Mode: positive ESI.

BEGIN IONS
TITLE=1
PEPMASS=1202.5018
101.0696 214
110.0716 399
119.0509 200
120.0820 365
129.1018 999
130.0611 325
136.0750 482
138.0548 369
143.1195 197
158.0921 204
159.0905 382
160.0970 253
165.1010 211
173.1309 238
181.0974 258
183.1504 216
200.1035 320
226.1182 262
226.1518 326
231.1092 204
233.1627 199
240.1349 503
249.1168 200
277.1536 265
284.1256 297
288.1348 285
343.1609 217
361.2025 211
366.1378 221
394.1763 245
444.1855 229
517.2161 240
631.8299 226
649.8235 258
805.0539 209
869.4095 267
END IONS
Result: By mass alone: 101.0696 C4H9N2O+. Formula: undetermined. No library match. tR 457 s.

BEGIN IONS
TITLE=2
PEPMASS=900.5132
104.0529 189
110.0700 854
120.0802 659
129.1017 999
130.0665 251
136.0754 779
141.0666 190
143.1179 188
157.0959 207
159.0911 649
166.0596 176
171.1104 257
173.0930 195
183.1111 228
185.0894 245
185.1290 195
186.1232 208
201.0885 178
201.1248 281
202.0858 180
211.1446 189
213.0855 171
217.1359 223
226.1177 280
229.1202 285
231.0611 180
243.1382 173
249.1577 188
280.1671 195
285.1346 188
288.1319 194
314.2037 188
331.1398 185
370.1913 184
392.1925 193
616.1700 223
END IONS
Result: By mass alone: 159.0911 C10H11N2+. Often a marker: 159.0911 (tryptophan immonium); isomers are possible. Formula: undetermined. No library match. tR 458 s.

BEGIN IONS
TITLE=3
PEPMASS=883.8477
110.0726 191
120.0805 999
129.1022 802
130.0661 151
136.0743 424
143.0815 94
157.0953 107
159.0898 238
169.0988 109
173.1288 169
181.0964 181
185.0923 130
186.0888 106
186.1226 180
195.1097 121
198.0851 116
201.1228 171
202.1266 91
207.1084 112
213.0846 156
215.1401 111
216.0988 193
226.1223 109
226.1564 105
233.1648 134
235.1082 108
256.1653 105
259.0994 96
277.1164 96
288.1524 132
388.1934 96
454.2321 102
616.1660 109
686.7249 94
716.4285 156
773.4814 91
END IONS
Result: By mass alone: 130.0661 C9H8N+. Often a marker: 130.0661 (indole methylene); isomers are possible. Formula: undetermined. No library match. tR 458 s.

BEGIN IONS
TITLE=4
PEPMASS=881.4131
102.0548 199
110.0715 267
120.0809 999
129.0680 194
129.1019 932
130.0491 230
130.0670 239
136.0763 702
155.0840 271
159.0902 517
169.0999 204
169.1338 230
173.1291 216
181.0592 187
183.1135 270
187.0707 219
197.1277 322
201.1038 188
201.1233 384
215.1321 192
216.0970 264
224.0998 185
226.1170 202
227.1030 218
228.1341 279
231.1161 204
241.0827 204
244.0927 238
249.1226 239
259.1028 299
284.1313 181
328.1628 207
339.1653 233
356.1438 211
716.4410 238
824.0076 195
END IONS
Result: By mass alone: 136.0763 C8H10NO+, 102.0548 C4H8NO2+. Often a marker: 136.0763 (tyrosine immonium); isomers are possible. Formula: undetermined. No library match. tR 461 s.

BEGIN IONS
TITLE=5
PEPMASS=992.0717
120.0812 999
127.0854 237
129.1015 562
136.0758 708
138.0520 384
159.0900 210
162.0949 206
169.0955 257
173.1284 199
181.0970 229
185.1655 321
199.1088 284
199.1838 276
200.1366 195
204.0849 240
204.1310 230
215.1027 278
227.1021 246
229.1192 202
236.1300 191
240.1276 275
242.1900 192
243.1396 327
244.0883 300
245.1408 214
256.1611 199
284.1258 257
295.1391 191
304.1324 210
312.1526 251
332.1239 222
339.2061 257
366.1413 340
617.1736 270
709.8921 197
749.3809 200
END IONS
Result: Formula: undetermined. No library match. tR 466 s.

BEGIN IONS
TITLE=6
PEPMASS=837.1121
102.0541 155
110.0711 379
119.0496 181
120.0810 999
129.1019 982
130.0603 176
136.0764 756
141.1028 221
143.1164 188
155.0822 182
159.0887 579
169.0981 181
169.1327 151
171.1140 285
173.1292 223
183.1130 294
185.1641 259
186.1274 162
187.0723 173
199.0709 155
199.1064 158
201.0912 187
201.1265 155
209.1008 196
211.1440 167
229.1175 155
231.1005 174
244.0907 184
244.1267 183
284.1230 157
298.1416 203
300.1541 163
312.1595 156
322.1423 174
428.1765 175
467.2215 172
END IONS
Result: By mass alone: 141.1028 C7H13N2O+, 136.0764 C8H10NO+, 102.0541 C4H8NO2+. Often a marker: 136.0764 (tyrosine immonium); isomers are possible. Formula: undetermined. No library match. tR 466 s.

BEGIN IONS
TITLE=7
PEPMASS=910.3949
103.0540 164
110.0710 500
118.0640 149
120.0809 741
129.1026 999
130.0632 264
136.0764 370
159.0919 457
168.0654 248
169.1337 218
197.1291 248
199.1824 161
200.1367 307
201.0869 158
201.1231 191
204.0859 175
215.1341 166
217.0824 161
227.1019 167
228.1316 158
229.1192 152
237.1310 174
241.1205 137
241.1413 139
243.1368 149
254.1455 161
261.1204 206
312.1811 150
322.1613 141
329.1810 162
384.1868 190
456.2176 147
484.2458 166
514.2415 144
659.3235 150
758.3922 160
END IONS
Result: By mass alone: 136.0764 C8H10NO+, 103.0540 C8H7+. Often a marker: 136.0764 (tyrosine immonium); isomers are possible. Formula: undetermined. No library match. tR 472 s.

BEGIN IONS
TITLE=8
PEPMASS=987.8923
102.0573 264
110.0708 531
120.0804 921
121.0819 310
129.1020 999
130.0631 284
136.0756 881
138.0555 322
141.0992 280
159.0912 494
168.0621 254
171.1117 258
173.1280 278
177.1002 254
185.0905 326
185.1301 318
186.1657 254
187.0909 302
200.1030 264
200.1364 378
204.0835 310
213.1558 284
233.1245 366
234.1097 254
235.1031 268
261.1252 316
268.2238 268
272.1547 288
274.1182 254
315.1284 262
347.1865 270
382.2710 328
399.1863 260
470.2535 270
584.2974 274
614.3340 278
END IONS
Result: By mass alone: 159.0912 C10H11N2+, 138.0555 C7H8NO2+. Often a marker: 159.0912 (tryptophan immonium); isomers are possible. Formula: undetermined. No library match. tR 474 s.

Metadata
Species: Homo sapiens
Mass spectrometer: maXis
Material: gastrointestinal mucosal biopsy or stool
Method: aqueous extract, maXis
Project: Human dataset
Tags: Human, Gastrointestinal tract
